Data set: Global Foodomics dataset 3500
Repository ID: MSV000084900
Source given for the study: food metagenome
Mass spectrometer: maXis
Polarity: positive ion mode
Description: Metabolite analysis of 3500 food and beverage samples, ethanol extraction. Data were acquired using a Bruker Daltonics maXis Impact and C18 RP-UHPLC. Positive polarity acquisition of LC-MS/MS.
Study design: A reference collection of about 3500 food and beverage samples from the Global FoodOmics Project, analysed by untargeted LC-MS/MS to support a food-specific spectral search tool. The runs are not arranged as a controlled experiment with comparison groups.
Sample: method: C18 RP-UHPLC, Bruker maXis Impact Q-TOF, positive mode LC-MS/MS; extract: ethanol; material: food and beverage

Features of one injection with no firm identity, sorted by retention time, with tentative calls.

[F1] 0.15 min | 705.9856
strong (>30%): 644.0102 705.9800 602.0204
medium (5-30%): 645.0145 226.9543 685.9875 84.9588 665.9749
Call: Unknown.

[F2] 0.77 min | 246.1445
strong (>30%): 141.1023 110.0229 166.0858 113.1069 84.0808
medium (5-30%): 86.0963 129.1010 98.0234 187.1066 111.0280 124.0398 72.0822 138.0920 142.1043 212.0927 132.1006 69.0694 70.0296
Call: Peaks explained: 141.1023 C7H13N2O+, 110.0229 C5H4NO2+. Tentatively Asn-Leu, CC(C)CC(NC(=O)C(N)CC(N)=O)C(=O)O or a related isomer (C10H19N3O4, [M+H]+).
Ranked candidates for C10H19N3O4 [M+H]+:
0.63 Asn-Leu, CC(C)CC(NC(=O)C(N)CC(N)=O)C(=O)O
0.04 Asparaginyl-Isoleucine, CCC(C)C(NC(=O)C(N)CC(N)=O)C(=O)O
0.33 other

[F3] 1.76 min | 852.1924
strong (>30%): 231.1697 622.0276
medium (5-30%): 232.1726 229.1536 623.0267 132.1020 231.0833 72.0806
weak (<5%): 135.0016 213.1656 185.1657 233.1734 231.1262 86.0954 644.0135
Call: Low-mass fragments fit 132.1020 C6H14NO2+, 72.0806 C4H10N+.

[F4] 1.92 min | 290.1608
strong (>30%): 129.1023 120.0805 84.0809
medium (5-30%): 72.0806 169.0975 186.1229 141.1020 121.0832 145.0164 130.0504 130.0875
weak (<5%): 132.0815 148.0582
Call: Low-mass fragments fit 141.1020 C7H13N2O+, 129.1023 C6H13N2O+, 120.0805 C8H10N+, 84.0809 C5H10N+, 72.0806 C4H10N+. Possible markers: 120.0805 (phenylalanine immonium), 84.0809 (lysine or pipecolate immonium). Formula candidates: C14H20N5O2+ (74% of fragment height).

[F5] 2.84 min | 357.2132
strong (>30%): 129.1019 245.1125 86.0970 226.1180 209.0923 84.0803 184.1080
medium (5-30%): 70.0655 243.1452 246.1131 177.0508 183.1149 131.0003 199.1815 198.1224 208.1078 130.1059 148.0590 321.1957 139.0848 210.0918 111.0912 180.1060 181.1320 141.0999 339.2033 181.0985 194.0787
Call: Assigned ions: 245.1125 C10H17N2O5+, 129.1019 C6H13N2O+. Tentative composition C16H29N4O5+.

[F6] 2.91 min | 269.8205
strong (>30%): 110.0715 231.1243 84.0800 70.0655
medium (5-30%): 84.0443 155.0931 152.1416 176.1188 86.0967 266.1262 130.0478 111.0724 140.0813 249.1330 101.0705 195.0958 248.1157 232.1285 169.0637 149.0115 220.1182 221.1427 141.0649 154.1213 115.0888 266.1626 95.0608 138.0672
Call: No annotation.

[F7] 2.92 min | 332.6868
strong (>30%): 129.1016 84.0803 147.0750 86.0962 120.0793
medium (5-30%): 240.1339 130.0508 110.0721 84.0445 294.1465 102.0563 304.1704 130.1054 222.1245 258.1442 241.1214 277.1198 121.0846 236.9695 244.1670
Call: Low-mass fragments fit 86.0962 C5H12N+, 84.0803 C5H10N+, 84.0445 C4H6NO+. Possible markers: 86.0962 (leucine or isoleucine immonium), 84.0803 (lysine or pipecolate immonium).

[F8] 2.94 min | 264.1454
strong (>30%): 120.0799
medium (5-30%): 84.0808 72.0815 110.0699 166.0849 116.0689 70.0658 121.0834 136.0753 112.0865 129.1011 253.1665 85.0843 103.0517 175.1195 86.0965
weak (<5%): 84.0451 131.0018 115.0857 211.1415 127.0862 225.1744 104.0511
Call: Low-mass fragments fit 112.0865 C5H10N3+, 86.0965 C5H12N+, 84.0808 C5H10N+. Possible markers: 84.0808 (lysine or pipecolate immonium).

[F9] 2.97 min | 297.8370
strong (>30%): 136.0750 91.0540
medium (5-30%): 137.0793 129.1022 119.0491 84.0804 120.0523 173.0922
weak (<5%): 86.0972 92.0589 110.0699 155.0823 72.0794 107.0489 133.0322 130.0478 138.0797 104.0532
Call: Low-mass fragments fit 91.0540 C7H7+, 84.0804 C5H10N+. Possible markers: 91.0540 (benzyl or tropylium).

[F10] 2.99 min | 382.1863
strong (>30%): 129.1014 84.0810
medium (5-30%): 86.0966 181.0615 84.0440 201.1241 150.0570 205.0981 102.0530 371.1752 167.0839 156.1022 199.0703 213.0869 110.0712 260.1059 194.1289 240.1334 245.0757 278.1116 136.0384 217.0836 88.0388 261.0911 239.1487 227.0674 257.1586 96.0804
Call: Low-mass fragments fit 156.1022 C8H14NO2+, 110.0712 C5H8N3+, 86.0966 C5H12N+, 84.0810 C5H10N+, 84.0440 C4H6NO+. Possible markers: 86.0966 (leucine or isoleucine immonium), 84.0810 (lysine or pipecolate immonium), 84.0440 (glutamate or glutamine fragment).

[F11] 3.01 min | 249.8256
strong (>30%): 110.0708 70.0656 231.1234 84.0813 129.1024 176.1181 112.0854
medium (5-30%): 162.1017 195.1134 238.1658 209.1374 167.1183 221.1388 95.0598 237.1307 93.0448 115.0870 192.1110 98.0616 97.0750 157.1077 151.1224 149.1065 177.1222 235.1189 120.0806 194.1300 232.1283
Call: Not annotated.

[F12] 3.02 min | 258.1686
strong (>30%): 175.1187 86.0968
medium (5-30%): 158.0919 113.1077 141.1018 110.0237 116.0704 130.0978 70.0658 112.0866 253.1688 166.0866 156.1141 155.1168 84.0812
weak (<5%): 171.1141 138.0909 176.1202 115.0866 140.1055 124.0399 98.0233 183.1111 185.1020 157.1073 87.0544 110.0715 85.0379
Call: Low-mass fragments fit 116.0704 C5H10NO2+, 113.1077 C6H13N2+, 112.0866 C5H10N3+, 86.0968 C5H12N+, 84.0812 C5H10N+. Possible markers: 86.0968 (leucine or isoleucine immonium).

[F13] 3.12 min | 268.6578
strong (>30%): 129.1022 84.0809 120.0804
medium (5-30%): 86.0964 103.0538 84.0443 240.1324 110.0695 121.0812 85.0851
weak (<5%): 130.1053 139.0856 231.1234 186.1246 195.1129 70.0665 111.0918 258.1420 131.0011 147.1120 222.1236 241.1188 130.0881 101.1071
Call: No confident match or formula.

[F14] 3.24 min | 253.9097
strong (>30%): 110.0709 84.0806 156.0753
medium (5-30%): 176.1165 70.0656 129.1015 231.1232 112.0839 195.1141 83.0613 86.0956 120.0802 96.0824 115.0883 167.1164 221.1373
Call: Not annotated.

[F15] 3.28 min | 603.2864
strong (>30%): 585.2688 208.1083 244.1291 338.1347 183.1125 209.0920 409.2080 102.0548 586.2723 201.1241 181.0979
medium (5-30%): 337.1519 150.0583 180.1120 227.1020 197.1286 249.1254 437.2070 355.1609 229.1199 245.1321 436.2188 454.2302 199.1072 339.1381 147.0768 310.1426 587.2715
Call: Low-mass fragments fit 102.0548 C4H8NO2+.

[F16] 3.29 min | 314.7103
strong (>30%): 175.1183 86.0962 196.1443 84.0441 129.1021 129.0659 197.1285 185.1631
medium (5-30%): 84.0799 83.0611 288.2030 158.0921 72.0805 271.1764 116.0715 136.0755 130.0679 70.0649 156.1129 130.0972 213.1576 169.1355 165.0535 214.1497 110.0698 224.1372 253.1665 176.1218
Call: Low-mass fragments fit 86.0962 C5H12N+, 84.0441 C4H6NO+, 72.0805 C4H10N+, 70.0649 C4H8N+. Possible markers: 86.0962 (leucine or isoleucine immonium), 84.0441 (glutamate or glutamine fragment).

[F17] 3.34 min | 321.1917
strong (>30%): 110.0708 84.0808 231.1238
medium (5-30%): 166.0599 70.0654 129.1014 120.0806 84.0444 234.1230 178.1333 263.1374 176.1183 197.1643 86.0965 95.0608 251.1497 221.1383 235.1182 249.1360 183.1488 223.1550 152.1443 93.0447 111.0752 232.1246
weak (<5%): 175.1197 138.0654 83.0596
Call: C16H25N4O3+; most likely C16H24N4O3 as [M+H]+. No structure assigned. A better scan would help confirm this.
Ranked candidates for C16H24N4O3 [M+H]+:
0.16 CN=C(N)NCCCCNC(=O)C=Cc1ccc(O)c(OC)c1 (in silico)
0.84 other

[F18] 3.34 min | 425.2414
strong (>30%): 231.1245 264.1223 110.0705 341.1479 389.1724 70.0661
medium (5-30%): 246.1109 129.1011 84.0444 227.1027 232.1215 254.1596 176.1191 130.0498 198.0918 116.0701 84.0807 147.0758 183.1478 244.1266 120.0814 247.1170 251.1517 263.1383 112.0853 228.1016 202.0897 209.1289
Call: Low-mass fragments fit 130.0498 C5H8NO3+, 116.0701 C5H10NO2+, 110.0705 C5H8N3+, 84.0807 C5H10N+, 84.0444 C4H6NO+. Possible markers: 110.0705 (histidine immonium), 84.0807 (lysine or pipecolate immonium), 84.0444 (glutamate or glutamine fragment).

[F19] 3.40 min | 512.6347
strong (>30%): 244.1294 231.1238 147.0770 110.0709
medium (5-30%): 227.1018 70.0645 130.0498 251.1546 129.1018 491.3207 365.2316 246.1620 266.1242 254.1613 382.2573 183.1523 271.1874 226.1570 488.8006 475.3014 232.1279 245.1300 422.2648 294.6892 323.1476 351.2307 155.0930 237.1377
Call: Low-mass fragments fit 130.0498 C5H8NO3+, 129.1018 C6H13N2O+, 110.0709 C5H8N3+, 70.0645 C4H8N+. Possible markers: 110.0709 (histidine immonium), 70.0645 (proline immonium).
